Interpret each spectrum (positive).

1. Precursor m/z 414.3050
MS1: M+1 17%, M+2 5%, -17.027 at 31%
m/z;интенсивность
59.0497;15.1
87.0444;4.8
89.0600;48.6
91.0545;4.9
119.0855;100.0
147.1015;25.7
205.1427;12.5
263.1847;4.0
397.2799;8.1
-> C19H44NO8+; most likely C19H40O8 as [M+NH4]+. No structure assigned. Elutes at 357 s. CE 40.
Annotated peaks: 59.0497 = C3H7O+ | 87.0444 = C4H7O2+ | 89.0600 = C4H9O2+ | 91.0545 = C7H7+ | 119.0855 = C9H11+ | 147.1015 = C7H15O3+ | 205.1427 = C10H21O4+ | 397.2799 = C19H41O8+ loss of NH3

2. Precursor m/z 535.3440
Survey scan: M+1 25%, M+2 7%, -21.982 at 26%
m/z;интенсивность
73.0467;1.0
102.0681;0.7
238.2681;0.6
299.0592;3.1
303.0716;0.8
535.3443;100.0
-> Composition C25H52NaO10+; not identified further. Another ion of the same compound would help confirm this. Elutes at 357 s. CE 40.

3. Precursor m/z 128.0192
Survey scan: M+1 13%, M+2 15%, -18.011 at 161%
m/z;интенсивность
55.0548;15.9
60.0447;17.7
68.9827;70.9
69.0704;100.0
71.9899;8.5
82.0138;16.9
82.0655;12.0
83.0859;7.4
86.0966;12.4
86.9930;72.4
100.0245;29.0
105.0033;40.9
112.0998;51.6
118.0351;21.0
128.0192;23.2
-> Probably not a sample metabolite as such: magnesium adduct ion, MgC3H6NO3+. Elutes at 357 s. CE 40.

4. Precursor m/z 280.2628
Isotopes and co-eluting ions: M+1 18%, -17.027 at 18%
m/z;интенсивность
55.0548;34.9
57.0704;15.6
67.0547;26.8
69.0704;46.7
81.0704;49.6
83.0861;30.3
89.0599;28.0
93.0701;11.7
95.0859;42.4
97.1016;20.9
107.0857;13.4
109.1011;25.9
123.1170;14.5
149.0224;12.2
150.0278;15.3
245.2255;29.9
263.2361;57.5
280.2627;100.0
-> Tentatively the lipid FA 18:2 amide (C18H33NO, [M+H]+). Elutes at 357 s. CE 40.
Annotated peaks: 55.0548 = C4H7+ | 57.0704 = C4H9+ | 67.0547 = C5H7+ | 69.0704 = C5H9+ | 81.0704 = C6H9+ loss of C12H25NO | 83.0861 = C6H11+ loss of C12H23NO | 93.0701 = C7H9+ loss of C11H25NO | 95.0859 = C7H11+ loss of C11H23NO | 97.1016 = C7H13+ loss of C11H21NO | 107.0857 = C8H11+ loss of C10H23NO | 109.1011 = C8H13+ loss of C10H21NO | 123.1170 = C9H15+ loss of C9H19NO | 263.2361 = C18H31O+ loss of NH3 | 280.2627 = precursor

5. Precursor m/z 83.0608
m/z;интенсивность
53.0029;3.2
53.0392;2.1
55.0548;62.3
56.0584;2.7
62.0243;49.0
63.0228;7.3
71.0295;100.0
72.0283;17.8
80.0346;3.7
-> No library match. No formula scored well. Fragments with one fitting formula: 55.0548 C4H7+. The spectrum may be mixed. Elutes at 358 s. CE 40.

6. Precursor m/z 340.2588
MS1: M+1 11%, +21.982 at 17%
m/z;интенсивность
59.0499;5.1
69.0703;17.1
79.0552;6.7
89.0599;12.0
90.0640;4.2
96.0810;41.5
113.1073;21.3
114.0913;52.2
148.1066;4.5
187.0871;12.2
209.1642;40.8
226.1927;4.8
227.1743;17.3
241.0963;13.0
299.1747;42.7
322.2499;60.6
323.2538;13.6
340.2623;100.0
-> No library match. No formula scored well. Precursor loses H2O to 322.2499. Fragments with one fitting formula: 114.0913 C6H12NO+, 113.1073 C6H13N2+, 96.0810 C6H10N+, 89.0599 C4H9O2+, 69.0703 C5H9+. Elutes at 358 s. CE 40.

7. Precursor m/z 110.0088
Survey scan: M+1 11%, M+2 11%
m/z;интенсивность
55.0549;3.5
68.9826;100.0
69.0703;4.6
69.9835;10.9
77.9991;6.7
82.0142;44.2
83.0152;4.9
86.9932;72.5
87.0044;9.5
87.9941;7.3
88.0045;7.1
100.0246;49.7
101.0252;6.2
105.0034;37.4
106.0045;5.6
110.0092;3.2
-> Probably not a sample metabolite as such: magnesium adduct ion, MgC3H4NO2+. Elutes at 358 s. CE 40.

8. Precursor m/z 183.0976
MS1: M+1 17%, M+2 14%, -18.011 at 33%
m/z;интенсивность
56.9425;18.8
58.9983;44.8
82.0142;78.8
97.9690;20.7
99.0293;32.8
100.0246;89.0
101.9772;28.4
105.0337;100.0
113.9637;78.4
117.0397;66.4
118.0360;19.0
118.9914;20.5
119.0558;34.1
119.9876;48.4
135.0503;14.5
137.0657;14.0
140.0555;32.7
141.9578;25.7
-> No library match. No formula scored well. Elutes at 358 s. CE 40.

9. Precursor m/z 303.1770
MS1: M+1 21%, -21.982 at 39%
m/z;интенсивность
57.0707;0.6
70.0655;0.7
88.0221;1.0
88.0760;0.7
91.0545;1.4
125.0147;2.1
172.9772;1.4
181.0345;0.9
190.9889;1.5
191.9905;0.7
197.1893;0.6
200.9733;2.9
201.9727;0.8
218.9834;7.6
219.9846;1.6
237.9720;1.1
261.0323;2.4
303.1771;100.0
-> Ion formula probably C13H28NaO6+. Another ion of the same compound would help confirm this. Elutes at 358 s. CE 40.

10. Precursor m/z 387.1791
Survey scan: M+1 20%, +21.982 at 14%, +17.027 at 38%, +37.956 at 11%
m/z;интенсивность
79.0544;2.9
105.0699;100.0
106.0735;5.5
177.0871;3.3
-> Tentatively Cc1ccc(C2OC3COC(c4ccc(C)cc4)OC3C(C(O)CO)O2)cc1 (C22H26O6, [M+H]+). Elutes at 358 s. CE 40.
Ranked candidates for C22H26O6 [M+H]+: 0.59 Cc1ccc(C2OC3COC(c4ccc(C)cc4)OC3C(C(O)CO)O2)cc1 | 0.41 something else
Annotated peaks: 105.0699 = C8H9+

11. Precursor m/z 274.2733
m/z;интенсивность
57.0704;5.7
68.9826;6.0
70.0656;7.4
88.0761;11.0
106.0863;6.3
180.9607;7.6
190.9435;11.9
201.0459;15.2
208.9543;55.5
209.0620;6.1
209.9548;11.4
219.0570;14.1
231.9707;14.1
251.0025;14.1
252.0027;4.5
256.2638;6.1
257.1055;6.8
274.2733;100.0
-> Ion formula probably C16H36NO2+. Much of the strong signal is not assigned to this ion. The spectrum may be mixed. Elutes at 358 s. CE 40.

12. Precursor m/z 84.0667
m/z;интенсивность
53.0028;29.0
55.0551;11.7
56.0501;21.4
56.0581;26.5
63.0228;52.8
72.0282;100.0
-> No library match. No formula scored well. The spectrum may be mixed. Elutes at 358 s. CE 40.

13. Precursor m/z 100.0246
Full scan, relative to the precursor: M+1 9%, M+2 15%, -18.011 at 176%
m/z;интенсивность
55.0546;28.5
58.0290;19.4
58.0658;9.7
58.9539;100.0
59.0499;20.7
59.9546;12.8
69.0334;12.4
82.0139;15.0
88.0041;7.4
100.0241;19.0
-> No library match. No formula scored well. Precursor loses H2O to 82.0139. Elutes at 358 s. CE 40.

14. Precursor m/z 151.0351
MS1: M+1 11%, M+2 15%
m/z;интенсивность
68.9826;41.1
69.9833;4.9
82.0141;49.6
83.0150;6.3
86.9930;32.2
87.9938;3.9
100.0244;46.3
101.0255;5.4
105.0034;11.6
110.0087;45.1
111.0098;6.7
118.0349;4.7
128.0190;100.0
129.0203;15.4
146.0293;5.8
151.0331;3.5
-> Probably not a sample metabolite as such: magnesium adduct ion, MgC5H7N2O2+. Elutes at 358 s. CE 40.

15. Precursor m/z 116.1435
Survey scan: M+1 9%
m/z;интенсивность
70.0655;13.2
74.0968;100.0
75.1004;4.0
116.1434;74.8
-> C7H18N+; most likely C7H17N as [M+H]+. No structure assigned. Likely class: Organonitrogen compounds. Elutes at 358 s. CE 40.
Ranked candidates for C7H17N [M+H]+: 0.17 Butylisopropylamine, CCCCNC(C)C | 0.03 methanidyl(dipropyl)azanium, [CH2-][NH+](CCC)CCC | 0.80 something else
Annotated peaks: 74.0968 = C4H12N+ loss of C3H6 | 116.1434 = precursor

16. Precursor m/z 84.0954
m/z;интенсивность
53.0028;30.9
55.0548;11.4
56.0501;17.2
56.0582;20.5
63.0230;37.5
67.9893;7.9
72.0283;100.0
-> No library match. No formula scored well. Fragments with one fitting formula: 55.0548 C4H7+. The spectrum may be mixed. Elutes at 358 s. CE 40.

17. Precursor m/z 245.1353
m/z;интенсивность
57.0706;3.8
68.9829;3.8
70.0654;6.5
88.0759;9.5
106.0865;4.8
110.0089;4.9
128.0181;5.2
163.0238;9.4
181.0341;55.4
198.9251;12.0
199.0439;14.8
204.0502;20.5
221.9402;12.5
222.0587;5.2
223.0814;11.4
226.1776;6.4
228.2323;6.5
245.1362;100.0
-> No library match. No formula scored well. Fragments with one fitting formula: 106.0865 C4H12NO2+. The spectrum may be mixed. Elutes at 359 s. CE 40.

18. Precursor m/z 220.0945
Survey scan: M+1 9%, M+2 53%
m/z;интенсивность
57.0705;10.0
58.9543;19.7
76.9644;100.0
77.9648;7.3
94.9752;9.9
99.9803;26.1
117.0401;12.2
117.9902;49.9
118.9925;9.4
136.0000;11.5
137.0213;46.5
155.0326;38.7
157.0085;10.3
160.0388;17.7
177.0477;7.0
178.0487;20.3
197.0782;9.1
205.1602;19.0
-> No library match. No formula scored well. Precursor loses C3H6 to 178.0487. Fragments with one fitting formula: 57.0705 C4H9+. Elutes at 359 s. CE 40.

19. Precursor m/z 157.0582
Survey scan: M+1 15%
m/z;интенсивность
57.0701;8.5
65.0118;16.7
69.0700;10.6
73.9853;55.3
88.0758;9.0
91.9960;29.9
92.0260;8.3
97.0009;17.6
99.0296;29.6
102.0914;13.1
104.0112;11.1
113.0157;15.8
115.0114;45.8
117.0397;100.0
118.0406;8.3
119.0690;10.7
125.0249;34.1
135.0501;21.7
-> Probably not a sample metabolite as such: magnesium adduct ion, MgC5H11NO3+. Elutes at 359 s. CE 40.

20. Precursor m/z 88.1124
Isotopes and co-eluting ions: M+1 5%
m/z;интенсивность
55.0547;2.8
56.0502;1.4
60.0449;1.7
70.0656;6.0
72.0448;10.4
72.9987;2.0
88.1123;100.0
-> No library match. No formula scored well. Elutes at 359 s. CE 40.

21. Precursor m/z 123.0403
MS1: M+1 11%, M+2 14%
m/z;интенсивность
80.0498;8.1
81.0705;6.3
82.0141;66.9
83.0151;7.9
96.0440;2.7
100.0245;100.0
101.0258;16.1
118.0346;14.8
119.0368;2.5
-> Probably not a sample metabolite as such: magnesium adduct ion, MgC4H7N2O+. Elutes at 359 s. CE 40.

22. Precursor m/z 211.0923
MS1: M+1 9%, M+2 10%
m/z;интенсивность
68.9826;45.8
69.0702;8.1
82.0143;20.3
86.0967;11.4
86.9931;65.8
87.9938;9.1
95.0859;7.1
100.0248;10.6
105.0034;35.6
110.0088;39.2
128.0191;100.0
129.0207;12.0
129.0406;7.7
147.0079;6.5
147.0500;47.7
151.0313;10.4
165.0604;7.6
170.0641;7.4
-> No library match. No formula scored well. Fragments with one fitting formula: 69.0702 C5H9+. Elutes at 359 s. CE 40.

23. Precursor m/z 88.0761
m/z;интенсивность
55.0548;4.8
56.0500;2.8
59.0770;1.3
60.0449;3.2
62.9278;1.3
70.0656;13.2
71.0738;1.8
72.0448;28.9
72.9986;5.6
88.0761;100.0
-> C4H10NO+; most likely C4H9NO as [M+H]+. No structure assigned. The spectrum may be mixed. Elutes at 359 s. CE 40.
Ranked candidates for C4H9NO [M+H]+: 0.34 Dimethylacetamide, CC(=O)N(C)C | 0.14 Butyramide, CCCC(N)=O | 0.11 Isobutyramide, CC(C)C(N)=O | 0.04 3-aminobut-3-en-1-ol, C=C(N)CCO | 0.04 3-iminobutan-1-ol, CC(=N)CCO | 0.33 something else
Annotated peaks: 56.0500 = C3H6N+ loss of CH4O | 60.0449 = C2H6NO+ loss of C2H4 | 70.0656 = C4H8N+ loss of H2O | 72.0448 = C3H6NO+ loss of CH4 | 88.0761 = precursor

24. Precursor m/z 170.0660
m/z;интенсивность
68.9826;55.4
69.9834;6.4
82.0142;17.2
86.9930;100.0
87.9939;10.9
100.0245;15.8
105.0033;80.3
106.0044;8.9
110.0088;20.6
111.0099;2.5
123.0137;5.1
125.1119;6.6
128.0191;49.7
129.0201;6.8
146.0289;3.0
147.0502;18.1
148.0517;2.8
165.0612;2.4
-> Probably not a sample metabolite as such: magnesium adduct ion, MgC6H12NO3+. Elutes at 359 s. CE 40.

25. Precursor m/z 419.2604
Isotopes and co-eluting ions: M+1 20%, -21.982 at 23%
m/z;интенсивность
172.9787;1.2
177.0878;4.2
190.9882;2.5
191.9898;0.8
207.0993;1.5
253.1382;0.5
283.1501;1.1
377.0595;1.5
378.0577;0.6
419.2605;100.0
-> Composition C19H40NaO8+; not identified further. Another ion of the same compound would help confirm this. Elutes at 359 s. CE 40.

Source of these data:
Sample origin: Homo sapiens
MS platform: Thermo Q Exactive HF-X Orbitrap
This injection: genotype: ESRP1 knockdown (shRNA); strain: SNU-668 Erastin-resistant; material: gastric cancer cells; method: positive ion mode; sample source: siESRP1_1; treatment: Knockout
Dataset: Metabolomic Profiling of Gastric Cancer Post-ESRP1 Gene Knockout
